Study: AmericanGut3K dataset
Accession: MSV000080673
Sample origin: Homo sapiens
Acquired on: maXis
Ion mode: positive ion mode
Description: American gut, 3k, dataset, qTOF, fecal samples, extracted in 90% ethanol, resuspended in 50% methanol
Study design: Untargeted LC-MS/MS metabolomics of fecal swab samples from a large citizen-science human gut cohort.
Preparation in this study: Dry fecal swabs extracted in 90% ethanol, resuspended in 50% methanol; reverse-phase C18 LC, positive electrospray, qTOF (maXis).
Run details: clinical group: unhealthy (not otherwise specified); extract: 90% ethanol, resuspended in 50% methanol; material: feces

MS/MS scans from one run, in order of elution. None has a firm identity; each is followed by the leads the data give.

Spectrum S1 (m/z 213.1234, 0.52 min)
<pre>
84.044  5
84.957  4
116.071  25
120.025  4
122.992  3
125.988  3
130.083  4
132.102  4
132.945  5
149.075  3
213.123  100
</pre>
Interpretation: Likely formula C10H16N2O3 ([M+H]+, ion C10H17N2O3+). Class: Carboxylic acids and derivatives. Estimated probability 0.71.
Annotated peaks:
  213.123 precursor
  132.102 C6H14NO2+ (loss of C4H3NO)
  116.071 C5H10NO2+ (loss of C5H7NO)
  84.044 C4H6NO+

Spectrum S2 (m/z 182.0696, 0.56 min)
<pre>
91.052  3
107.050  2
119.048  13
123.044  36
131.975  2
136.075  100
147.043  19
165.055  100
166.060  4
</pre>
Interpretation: Small ions: 136.075 C8H10NO+, 123.044 C7H7O2+. No confident formula. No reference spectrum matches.

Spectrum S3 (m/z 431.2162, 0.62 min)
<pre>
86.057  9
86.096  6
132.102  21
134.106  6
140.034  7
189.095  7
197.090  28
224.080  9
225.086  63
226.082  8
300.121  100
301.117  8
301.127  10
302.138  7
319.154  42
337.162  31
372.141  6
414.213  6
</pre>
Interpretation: Small ions: 140.034 C6H6NO3+, 132.102 C6H14NO2+, 86.096 C5H12N+. No confident formula. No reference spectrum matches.

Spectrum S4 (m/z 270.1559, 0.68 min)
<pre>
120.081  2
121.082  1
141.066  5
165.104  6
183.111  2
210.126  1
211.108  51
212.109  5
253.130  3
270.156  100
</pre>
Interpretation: Likely formula C11H19N5O3 ([M+H]+, ion C11H20N5O3+). A better scan would help confirm this. Estimated probability 0.89.
Annotated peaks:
  270.156 precursor
  211.108 C10H15N2O3+ (loss of CH5N3)
  141.066 C6H9N2O2+

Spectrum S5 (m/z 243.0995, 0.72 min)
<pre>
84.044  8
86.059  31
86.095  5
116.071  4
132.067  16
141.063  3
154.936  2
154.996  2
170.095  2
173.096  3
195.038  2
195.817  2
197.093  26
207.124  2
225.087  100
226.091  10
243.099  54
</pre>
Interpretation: Losses from the precursor: H2O to 225.087, CH2O2 to 197.093. Small ions: 84.044 C4H6NO+. No confident formula. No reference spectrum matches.

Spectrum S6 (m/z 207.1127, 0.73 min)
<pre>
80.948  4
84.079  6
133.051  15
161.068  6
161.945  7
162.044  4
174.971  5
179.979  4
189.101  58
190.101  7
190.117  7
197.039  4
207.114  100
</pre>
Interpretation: Likely formula C11H14N2O2 ([M+H]+, ion C11H15N2O2+). Estimated probability 0.83.
Annotated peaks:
  207.114 precursor
  189.101 C11H13N2O+ (loss of H2O)

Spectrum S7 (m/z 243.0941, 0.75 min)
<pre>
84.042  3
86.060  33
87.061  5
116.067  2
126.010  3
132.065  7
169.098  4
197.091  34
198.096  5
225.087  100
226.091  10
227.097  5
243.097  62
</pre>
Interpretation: Small ions: 132.065 C5H10NO3+, 86.060 C4H8NO+. No confident formula. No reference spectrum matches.

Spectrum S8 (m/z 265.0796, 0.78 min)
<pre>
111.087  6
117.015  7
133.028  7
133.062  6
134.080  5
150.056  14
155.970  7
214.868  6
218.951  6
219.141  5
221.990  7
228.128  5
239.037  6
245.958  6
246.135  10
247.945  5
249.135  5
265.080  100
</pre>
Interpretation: Composition C10H14N2NaO5+; not identified further. A better scan would help confirm this.
